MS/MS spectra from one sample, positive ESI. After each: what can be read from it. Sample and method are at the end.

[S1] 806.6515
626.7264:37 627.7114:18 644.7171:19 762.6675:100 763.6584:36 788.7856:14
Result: Best ion formula, uncertain: C46H89NNaO8+. Another ion of the same compound would help confirm this. Eluted at 1421 s.

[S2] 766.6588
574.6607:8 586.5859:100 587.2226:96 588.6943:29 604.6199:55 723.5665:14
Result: The ion is C46H88NO7+. This scan alone may not settle the call. Eluted at 1422 s.

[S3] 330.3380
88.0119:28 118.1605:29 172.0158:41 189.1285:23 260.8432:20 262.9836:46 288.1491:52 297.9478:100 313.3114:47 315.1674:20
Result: Best ion formula, uncertain: C20H44NO2+. Some main peaks are unassigned, so the spectrum may be mixed. Eluted at 1426 s.

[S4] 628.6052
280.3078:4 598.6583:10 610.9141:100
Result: The ion is C42H78NO2+. This scan alone may not settle the call. Some main peaks are unassigned, so the spectrum may be mixed. Eluted at 1427 s.

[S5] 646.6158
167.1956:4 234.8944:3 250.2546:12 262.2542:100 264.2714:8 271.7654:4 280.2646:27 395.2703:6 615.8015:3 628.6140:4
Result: Ion C42H80NO3+, likely [M+H]+ of C42H79NO3; structure open. This scan alone may not settle the call. Confidence 0.88. Eluted at 1428 s.
Peaks: 250.2546 C17H32N+ | 262.2542 C18H32N+ | 280.2646 C18H34NO+

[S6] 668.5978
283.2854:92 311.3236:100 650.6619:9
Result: The ion is C42H79NNaO3+. Another ion of the same compound would help confirm this. Eluted at 1428 s.

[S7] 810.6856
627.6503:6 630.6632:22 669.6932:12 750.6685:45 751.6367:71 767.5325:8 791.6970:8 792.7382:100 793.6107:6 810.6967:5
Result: Best ion formula, uncertain: C48H92NO8+. This scan alone may not settle the call. Eluted at 1430 s.

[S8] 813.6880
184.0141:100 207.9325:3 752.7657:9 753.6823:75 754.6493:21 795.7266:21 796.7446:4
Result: Ion C47H94N2O6P+, likely [M+H]+ of C47H93N2O6P; structure open. Class: Sphingolipids. This scan alone may not settle the call. Confidence 0.80. Eluted at 1431 s.
Peaks: 754.6493 C45H89NO5P+ (C2H5NO lost)

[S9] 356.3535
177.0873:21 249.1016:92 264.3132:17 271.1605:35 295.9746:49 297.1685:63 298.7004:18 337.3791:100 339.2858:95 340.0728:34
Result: Best ion formula, uncertain: C22H46NO2+. Some main peaks are unassigned, so the spectrum may be mixed. Eluted at 1432 s.

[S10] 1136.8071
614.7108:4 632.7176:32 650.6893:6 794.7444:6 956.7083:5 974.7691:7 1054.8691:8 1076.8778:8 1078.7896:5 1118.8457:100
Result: Best ion formula, uncertain: C60H114NO18+. This scan alone may not settle the call. Some main peaks are unassigned, so the spectrum may be mixed. Eluted at 1433 s.

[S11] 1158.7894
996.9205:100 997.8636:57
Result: Best ion formula, uncertain: C60H113NNaO18+. Another ion of the same compound would help confirm this. Eluted at 1435 s.

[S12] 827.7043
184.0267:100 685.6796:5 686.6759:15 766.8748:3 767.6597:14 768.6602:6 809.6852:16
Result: Best ion formula, uncertain: C48H96N2O6P+. This scan alone may not settle the call. Eluted at 1435 s.

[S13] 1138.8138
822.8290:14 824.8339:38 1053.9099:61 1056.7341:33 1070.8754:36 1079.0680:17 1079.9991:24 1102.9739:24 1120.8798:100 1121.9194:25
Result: Best ion formula, uncertain: C60H114NO18+. The selected precursor is its M+2 isotope peak. Eluted at 1438 s.

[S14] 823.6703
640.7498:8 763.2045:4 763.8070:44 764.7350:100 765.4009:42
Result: The ion is C46H93N2NaO6P+. This scan alone may not settle the call. Some main peaks are unassigned, so the spectrum may be mixed. Eluted at 1439 s.

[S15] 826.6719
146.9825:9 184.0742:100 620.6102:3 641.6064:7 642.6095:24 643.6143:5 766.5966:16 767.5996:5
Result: Ion C48H93NO7P+, likely [M+H]+ of C48H92NO7P; structure open. Class: Glycerophospholipids. Confidence 0.89. Eluted at 1439 s.
Peaks: 184.0742 C5H15NO4P+ | 641.6064 C47H77+ (CH16NO7P lost)

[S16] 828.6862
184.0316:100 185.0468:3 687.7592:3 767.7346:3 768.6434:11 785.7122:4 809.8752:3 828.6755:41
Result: Tentatively the lipid PC O-40:2 (C48H94NO7P, [M+H]+). This scan alone may not settle the call. Confidence 0.69. Eluted at 1446 s.

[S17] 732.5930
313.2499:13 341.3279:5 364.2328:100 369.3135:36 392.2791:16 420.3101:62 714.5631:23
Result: Best ion formula, uncertain: C41H83NO7P+. Eluted at 1448 s.

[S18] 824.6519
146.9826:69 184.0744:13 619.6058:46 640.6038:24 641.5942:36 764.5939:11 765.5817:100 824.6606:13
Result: Best ion formula, uncertain: C46H92NNaO7P+. Class: Glycerophospholipids. Confidence 0.64. Eluted at 1448 s.
Peaks: 146.9826 C2H5NaO4P+ | 619.6058 C41H79O3+ | 764.5939 C43H84NNaO6P+ (C3H8O lost) | 765.5817 C43H83NaO7P+ (C3H9N lost) | 824.6606 C46H92NNaO7P+ (precursor)

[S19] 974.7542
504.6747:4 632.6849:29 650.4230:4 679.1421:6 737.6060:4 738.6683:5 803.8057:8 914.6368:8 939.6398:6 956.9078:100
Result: Best ion formula, uncertain: C54H104NO13+. This scan alone may not settle the call. Some main peaks are unassigned, so the spectrum may be mixed. Eluted at 1450 s.

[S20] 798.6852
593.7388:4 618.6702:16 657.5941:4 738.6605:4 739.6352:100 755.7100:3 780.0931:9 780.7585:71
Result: Best ion formula, uncertain: C47H92NO8+. This scan alone may not settle the call. Confidence 0.80. Eluted at 1451 s.

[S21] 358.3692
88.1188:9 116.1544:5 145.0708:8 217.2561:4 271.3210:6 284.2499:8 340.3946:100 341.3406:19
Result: The ion is C22H48NO2+. Some main peaks are unassigned, so the spectrum may be mixed. Eluted at 1457 s.

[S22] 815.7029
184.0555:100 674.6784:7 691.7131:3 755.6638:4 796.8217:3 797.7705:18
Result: Best ion formula, uncertain: C47H96N2O6P+. This scan alone may not settle the call. Some main peaks are unassigned, so the spectrum may be mixed. Eluted at 1458 s.

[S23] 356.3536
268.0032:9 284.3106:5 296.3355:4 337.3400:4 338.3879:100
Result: The ion is C22H46NO2+. Some main peaks are unassigned, so the spectrum may be mixed. Eluted at 1459 s.

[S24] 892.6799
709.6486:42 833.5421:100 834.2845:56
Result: The ion is C50H96NNaO8P+. This scan alone may not settle the call. Some main peaks are unassigned, so the spectrum may be mixed. Eluted at 1460 s.

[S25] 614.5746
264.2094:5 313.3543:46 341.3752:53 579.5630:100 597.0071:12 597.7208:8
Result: Best ion formula, uncertain: C37H76NO5+. Eluted at 1463 s.

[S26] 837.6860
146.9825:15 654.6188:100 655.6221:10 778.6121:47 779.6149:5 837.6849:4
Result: Likely the lipid SM 42:1;O2 (C47H95N2O6P, [M+Na]+). Confidence 0.82. Eluted at 1465 s.
Peaks: 146.9825 C2H5NaO4P+ | 654.6188 C42H81NNaO2+ (C5H14NO4P lost) | 778.6121 C44H86NNaO6P+ (C3H9N lost) | 837.6849 C47H95N2NaO6P+ (precursor)

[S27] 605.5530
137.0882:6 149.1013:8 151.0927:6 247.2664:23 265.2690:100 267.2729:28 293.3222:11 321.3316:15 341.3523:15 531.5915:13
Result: Best ion formula, uncertain: C39H73O4+. Some main peaks are unassigned, so the spectrum may be mixed. Eluted at 1466 s.

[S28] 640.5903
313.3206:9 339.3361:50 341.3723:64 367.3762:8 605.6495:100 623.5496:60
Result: Best ion formula, uncertain: C39H78NO5+. Some main peaks are unassigned, so the spectrum may be mixed. Eluted at 1467 s.

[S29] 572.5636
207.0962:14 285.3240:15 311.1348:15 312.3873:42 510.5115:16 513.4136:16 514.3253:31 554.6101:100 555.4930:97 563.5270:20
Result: Best ion formula, uncertain: C35H74NO4+. This scan alone may not settle the call. Eluted at 1471 s.

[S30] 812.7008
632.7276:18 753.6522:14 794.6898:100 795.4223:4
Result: Tentatively the lipid HexCer 42:1;O2 (C48H93NO8, [M+H]+). Confidence 0.51. Eluted at 1473 s.
Peaks: 794.6898 C48H92NO7+ (H2O lost)

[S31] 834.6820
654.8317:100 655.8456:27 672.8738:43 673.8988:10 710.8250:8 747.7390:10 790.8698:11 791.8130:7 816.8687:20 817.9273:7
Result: Best ion formula, uncertain: C48H93NNaO8+. Another ion of the same compound would help confirm this. Eluted at 1473 s.

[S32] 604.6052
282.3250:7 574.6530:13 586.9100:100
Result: Likely inorganic or metal-containing ion. Confidence 0.80. Eluted at 1478 s.

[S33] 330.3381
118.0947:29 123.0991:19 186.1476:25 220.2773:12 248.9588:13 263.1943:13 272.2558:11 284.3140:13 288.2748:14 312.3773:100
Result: Best ion formula, uncertain: C20H44NO2+. Some main peaks are unassigned, so the spectrum may be mixed. Eluted at 1481 s.

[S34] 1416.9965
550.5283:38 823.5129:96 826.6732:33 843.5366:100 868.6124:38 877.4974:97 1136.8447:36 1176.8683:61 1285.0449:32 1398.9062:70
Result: Best ion formula, uncertain: C77H144NO17P2+. Some main peaks are unassigned, so the spectrum may be mixed. Eluted at 1483 s.

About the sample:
Organism or sample type: Homo sapiens
Instrument: LTQ Orbitrap Velos
Study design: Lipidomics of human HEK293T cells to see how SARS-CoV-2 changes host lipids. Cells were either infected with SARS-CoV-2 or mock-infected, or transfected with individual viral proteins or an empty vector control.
Time: 48 h
Treatment: viral protein NSP13 plasmid
Strain: HEK293T
Material: cells
Study: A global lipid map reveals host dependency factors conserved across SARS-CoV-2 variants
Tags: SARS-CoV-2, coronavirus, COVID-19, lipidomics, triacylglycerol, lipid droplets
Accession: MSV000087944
